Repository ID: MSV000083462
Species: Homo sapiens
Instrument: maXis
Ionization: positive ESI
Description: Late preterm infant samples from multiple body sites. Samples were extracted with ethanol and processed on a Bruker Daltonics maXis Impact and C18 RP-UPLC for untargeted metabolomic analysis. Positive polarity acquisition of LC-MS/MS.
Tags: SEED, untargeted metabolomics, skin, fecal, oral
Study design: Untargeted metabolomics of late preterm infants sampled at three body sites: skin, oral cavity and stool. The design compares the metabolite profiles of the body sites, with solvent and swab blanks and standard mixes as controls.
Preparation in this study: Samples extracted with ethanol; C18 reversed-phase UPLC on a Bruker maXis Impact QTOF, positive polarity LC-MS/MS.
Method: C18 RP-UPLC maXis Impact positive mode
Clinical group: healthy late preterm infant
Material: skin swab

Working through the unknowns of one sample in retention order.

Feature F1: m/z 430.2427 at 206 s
strong (>30%): 216.122 [C10H18NO4+] 159.064 [C7H11O4+ (piece *CCOC(=O)CCC(=O)OC)]
medium (5-30%): 123.117 [C9H15+] 115.038 [C5H7O3+ (piece *C(=O)CCC(=O)OC)] 217.126 430.243 [C21H36NO8+ precursor] 242.140 [C12H20NO4+ (loss of C9H16O4)]
weak (<5%): 102.092 [C5H12NO+] 99.044 [C5H7O2+] 176.091 [C7H14NO4+]
Identity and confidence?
[M+H]+ of C21H35NO8, probably COC(=O)CCC(=O)OCCN1C(C)(C)CC(OC(=O)CCC(=O)OC)CC1(C)C. Class: Carboxylic acids and derivatives. (p = 0.78).
Candidates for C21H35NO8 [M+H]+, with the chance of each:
- 78% COC(=O)CCC(=O)OCCN1C(C)(C)CC(OC(=O)CCC(=O)OC)CC1(C)C
- 22% none of these

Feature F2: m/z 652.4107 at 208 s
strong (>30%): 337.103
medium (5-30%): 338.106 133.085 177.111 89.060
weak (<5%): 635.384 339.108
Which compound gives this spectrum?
Tentative composition C28H62NO15+.

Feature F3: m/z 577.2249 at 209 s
strong (>30%): 577.224 [C27H38NaO12+ precursor]
medium (5-30%): 337.102 [C18H18NaO5+] 365.135 [C20H22NaO5+] 267.154 [C13H24NaO4+] 261.108 [C13H18NaO4+] 366.140 265.142
weak (<5%): 338.105 263.125 233.078 [C11H14NaO4+] 261.041 [C13H9O6+] 268.159 167.068 [C7H12NaO3+] 319.107 262.114 317.068 266.141 307.131
Best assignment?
Tentatively Ssioriside, COc1cc(CC(CO)C(COC2OCC(O)C(O)C2O)Cc2cc(OC)c(O)c(OC)c2)cc(OC)c1O or a related isomer (C27H38O12, [M+Na]+). Class: Lignan glycosides. Another ion of the same compound would help confirm this. (p = 0.51)

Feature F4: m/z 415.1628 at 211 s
strong (>30%): 263.079 [C10H15O8+ (loss of C9H12O2)] 245.068 [C10H13O7+ (loss of C9H14O3)] 227.058 [C10H11O6+ (loss of C9H16O4)]
medium (5-30%): 264.083 246.071 415.162 [C19H27O10+ precursor] 209.046 [C10H9O5+] 281.089 [C10H17O9+ (loss of C9H10O)]
weak (<5%): 189.041 [C7H9O6+] 265.081
Annotation?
Tentative composition C19H27O10+. May be an in-source fragment. (p = 0.53)

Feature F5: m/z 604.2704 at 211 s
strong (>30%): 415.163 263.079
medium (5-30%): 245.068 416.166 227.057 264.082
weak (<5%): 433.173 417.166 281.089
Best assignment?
C30H39N5NaO7+; most likely C30H39N5O7 as [M+Na]+. No structure assigned. Another ion of the same compound would help confirm this. (p = 0.73)

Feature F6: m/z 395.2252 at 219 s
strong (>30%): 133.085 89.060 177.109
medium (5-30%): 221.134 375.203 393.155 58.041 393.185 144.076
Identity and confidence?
Likely magnesium adduct ion: MgC18H33N3O5+. (p = 0.52)

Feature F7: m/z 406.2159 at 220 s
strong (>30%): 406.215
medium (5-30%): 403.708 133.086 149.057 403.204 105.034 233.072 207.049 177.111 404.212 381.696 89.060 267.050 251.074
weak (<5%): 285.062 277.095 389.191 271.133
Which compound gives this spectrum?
Neutral losses: NH3 to 389.191. Fragments with one fitting formula: 89.060 C4H9O2+. Often a marker: 89.060 (polyethylene glycol unit); isomers are possible. No formula scored well. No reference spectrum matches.

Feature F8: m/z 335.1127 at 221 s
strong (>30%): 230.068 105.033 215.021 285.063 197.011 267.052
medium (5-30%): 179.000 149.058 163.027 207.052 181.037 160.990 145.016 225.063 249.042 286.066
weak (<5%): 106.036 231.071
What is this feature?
Reads as metal adduct ion. (p = 0.52)

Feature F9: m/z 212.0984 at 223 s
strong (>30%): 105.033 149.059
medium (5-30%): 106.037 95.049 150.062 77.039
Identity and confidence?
[M+H]+ of C11H14O4; best candidate, uncertain: 2-(2-Hydroxyethoxy)ethyl benzoate, O=C(OCCOCCO)c1ccccc1. Class: Benzene and substituted derivatives. The selected precursor is its M+1 isotope peak. (p = 0.65)

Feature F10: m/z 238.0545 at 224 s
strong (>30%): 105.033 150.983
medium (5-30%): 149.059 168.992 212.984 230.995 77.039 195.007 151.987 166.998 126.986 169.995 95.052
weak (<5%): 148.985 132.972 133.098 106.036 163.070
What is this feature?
Likely iron adduct ion: FeC7H20NO2S+. (p = 0.82)

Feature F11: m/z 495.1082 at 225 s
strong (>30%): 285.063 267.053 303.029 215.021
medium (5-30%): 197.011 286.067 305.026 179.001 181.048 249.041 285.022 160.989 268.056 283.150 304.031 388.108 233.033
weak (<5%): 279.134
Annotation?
Formula candidates: C21H23N2O10S+ (100% of fragment height). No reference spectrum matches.

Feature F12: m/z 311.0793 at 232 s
strong (>30%): 156.076 [C6H10N3O2+ (piece *Nc1cc(OC)nc(OC)n1)] 108.044 [C6H6NO+] 156.011
medium (5-30%): 92.049 [C6H6N+ (piece *c1ccc(N)cc1)] 311.079 [C12H15N4O4S+ precursor] 245.102 [C12H13N4O2+ (loss of H2O2S)] 154.060 [C6H8N3O2+ (piece *Nc1cc(OC)nc(OC)n1)] 218.021 157.079 155.068 149.058 173.056 [C6H9N2O4+ (loss of C6H6N2S)] 230.078
weak (<5%): 141.052 127.049 [C5H7N2O2+ (loss of C7H8N2O2S)] 110.059 105.034 125.058
Annotation?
[M+H]+ of C12H14N4O4S, probably Sulfadimethoxine, COc1cc(NS(=O)(=O)c2ccc(N)cc2)nc(OC)n1. Class: Benzene and substituted derivatives. (p = 0.78).
Candidates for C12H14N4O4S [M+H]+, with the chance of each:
- 78% Sulfadimethoxine, COc1cc(NS(=O)(=O)c2ccc(N)cc2)nc(OC)n1
- 9% sulphamoprine, COc1cc(OC)nc(NS(=O)(=O)c2ccc(N)cc2)n1
- 5% Sulfadoxine, COc1ncnc(NS(=O)(=O)c2ccc(N)cc2)c1OC
- 8% none of these

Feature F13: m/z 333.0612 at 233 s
strong (>30%): 149.059
medium (5-30%): 105.034 [C7H5O+] 150.064 215.023
weak (<5%): 197.012 331.209
Annotation?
[M+Na]+ of C12H14N4O4S, probably Sulfadimethoxine, COc1cc(NS(=O)(=O)c2ccc(N)cc2)nc(OC)n1. Class: Benzene and substituted derivatives. Another ion of the same compound would help confirm this. (p = 0.73)

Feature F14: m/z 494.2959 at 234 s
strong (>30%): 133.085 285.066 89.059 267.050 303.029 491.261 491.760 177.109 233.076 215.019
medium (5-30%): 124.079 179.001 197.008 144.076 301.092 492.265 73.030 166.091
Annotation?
Fragments with one fitting formula: 89.059 C4H9O2+, 73.030 C3H5O2+. Often a marker: 89.059 (polyethylene glycol unit); isomers are possible. No formula scored well. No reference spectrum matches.

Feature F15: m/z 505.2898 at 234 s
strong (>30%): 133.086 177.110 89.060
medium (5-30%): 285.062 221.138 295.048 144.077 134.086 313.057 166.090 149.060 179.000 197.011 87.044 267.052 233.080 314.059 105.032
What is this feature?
Fragments with one fitting formula: 89.060 C4H9O2+, 87.044 C4H7O2+. Often a marker: 89.060 (polyethylene glycol unit); isomers are possible. No formula scored well. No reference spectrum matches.

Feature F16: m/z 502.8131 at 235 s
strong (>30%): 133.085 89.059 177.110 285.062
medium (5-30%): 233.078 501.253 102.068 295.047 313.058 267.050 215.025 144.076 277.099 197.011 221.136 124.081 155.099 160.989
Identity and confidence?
Fragments with one fitting formula: 89.059 C4H9O2+. Often a marker: 89.059 (polyethylene glycol unit); isomers are possible. No formula scored well. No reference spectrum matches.

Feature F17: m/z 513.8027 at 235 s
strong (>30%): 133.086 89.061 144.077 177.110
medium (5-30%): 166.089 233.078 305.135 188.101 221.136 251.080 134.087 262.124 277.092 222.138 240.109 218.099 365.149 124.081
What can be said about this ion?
Fragments with one fitting formula: 89.061 C4H9O2+. Often a marker: 89.061 (polyethylene glycol unit); isomers are possible. No formula scored well. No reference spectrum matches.

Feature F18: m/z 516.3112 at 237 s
strong (>30%): 133.085 [C6H13O3+] 89.060 [C4H9O2+] 305.134 513.272 177.111 [C8H17O4+]
medium (5-30%): 513.770 102.067 124.080 73.028 [C3H5O2+] 144.076 111.073 146.091 337.103 80.056 233.076 251.079 155.099 221.134 [C17H17+]
What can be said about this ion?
Tentative composition C26H46NO9+. This scan alone may not settle the call. (p = 0.69)

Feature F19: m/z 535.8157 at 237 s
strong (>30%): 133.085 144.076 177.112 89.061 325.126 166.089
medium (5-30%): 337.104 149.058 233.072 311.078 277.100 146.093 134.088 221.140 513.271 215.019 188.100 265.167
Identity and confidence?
Fragments with one fitting formula: 89.061 C4H9O2+. Often a marker: 89.061 (polyethylene glycol unit); isomers are possible. No formula scored well. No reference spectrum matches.

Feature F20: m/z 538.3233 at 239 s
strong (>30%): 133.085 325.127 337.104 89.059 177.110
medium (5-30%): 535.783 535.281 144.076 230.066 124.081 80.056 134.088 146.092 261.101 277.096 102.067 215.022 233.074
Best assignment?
Fragments with one fitting formula: 89.059 C4H9O2+. Often a marker: 89.059 (polyethylene glycol unit); isomers are possible. No formula scored well. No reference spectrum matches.

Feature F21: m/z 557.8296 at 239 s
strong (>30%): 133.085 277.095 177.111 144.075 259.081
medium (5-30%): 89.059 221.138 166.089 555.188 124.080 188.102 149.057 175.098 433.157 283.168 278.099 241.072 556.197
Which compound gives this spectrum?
Fragments with one fitting formula: 144.075 C5H10N3O2+, 89.059 C4H9O2+. Often a marker: 89.059 (polyethylene glycol unit); isomers are possible. No formula scored well. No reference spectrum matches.

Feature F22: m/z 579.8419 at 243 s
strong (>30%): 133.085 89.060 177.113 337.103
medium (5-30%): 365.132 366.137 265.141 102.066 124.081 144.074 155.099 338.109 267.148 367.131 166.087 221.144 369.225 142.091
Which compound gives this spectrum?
Fragments with one fitting formula: 89.060 C4H9O2+. Often a marker: 89.060 (polyethylene glycol unit); isomers are possible. No formula scored well. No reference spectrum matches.

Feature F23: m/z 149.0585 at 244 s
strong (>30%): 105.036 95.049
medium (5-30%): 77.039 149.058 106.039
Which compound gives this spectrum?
The ion is C9H9O2+. This scan alone may not settle the call. Much of the strong signal is not assigned to this ion.

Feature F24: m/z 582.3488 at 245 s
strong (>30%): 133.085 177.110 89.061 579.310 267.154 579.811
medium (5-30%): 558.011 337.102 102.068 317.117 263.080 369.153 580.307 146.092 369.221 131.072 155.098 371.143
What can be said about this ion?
Fragments with one fitting formula: 89.061 C4H9O2+. Often a marker: 89.061 (polyethylene glycol unit); isomers are possible. No formula scored well. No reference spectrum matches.

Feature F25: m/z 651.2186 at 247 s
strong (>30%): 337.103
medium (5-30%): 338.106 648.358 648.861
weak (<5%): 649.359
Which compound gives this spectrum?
Tentative composition C36H36NaO10+. (p = 0.87)
